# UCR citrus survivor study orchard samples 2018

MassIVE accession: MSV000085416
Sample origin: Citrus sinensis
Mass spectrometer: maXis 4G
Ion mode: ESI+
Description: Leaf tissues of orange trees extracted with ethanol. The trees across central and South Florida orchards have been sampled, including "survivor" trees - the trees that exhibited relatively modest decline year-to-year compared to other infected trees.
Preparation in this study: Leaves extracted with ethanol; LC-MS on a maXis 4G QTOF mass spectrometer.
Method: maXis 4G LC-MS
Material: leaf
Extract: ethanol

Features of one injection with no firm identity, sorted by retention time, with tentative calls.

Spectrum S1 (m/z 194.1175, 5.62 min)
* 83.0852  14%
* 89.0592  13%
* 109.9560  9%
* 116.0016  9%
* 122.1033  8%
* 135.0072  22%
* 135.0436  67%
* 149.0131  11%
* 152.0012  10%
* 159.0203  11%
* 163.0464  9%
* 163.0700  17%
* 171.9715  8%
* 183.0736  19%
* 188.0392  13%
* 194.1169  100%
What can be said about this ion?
Ion formula probably C11H16NO2+.

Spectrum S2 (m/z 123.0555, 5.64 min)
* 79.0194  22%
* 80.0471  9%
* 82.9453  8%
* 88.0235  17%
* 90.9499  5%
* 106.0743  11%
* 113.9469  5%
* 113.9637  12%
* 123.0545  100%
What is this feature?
Ion formula probably C6H7N2O+. This scan alone may not settle the call.

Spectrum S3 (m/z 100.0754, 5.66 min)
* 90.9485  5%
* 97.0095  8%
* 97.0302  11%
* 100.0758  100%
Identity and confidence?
Ion formula probably C5H10NO+. This scan alone may not settle the call.

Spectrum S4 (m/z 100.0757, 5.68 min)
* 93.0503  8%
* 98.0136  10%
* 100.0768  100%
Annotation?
Ion formula probably C5H10NO+. This scan alone may not settle the call.

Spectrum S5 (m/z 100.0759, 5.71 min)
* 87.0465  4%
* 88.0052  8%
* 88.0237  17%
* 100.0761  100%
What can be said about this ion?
Ion formula probably C5H10NO+.

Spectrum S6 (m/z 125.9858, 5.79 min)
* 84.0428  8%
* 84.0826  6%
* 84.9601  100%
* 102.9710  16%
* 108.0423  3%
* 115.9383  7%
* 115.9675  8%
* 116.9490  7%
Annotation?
Likely calcium adduct ion: CaC3H4NO2+.

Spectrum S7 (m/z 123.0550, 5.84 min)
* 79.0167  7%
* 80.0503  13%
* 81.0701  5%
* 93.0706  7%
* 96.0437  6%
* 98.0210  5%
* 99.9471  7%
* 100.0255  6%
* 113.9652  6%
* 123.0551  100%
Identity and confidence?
Tentatively Nicotinamide, NC(=O)c1cccnc1 (C6H6N2O, [M+H]+).

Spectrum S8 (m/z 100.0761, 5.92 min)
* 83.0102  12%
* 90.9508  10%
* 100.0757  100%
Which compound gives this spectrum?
Ion formula probably C5H10NO+. This scan alone may not settle the call.

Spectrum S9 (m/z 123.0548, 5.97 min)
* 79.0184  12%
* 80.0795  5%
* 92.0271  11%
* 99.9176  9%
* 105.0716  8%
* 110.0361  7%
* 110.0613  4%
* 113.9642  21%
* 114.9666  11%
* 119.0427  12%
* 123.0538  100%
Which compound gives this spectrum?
Ion formula C6H7N2O+; adduct and structure open. This scan alone may not settle the call.

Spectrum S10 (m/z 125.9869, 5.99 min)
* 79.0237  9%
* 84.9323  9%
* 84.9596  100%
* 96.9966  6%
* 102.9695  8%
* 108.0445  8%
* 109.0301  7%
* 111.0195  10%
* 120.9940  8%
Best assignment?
Likely inorganic or metal-containing ion.

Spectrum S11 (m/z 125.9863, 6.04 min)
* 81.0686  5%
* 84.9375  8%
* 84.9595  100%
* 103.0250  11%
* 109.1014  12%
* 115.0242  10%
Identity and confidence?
Likely inorganic or metal-containing ion. This scan alone may not settle the call.

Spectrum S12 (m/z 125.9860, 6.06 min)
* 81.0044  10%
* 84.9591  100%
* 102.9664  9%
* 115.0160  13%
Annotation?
Likely inorganic or metal-containing ion. This scan alone may not settle the call.

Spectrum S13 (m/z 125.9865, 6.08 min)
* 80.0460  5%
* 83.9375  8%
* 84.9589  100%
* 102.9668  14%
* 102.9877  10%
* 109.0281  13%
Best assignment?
Likely calcium adduct ion: CaC3H4NO2+.

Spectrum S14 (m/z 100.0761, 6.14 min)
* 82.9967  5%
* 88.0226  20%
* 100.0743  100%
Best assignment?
Ion formula probably C5H10NO+. Another ion of the same compound would help confirm this.

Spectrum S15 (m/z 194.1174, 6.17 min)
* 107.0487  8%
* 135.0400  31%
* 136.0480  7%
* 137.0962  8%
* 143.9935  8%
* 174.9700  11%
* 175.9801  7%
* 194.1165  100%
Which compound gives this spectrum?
Ion formula probably C11H16NO2+.

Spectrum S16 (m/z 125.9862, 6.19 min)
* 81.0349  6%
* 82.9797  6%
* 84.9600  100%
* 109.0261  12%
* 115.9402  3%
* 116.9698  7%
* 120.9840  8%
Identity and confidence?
Likely calcium adduct ion: CaC3H4NO2+.

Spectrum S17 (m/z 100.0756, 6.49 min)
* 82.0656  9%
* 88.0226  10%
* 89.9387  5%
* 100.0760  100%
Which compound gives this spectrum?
Ion formula C5H10NO+; adduct and structure open.

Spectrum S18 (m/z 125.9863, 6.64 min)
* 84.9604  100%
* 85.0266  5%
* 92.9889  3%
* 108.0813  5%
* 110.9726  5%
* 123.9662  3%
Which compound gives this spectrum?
Likely calcium adduct ion: CaC3H4NO2+.

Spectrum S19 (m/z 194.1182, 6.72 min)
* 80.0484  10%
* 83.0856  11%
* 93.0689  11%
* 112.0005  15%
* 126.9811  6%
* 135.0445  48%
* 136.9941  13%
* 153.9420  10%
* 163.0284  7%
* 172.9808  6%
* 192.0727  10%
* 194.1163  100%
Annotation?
Neutral losses: C3H9N to 135.0445. Small ions: 83.0856 C6H11+.
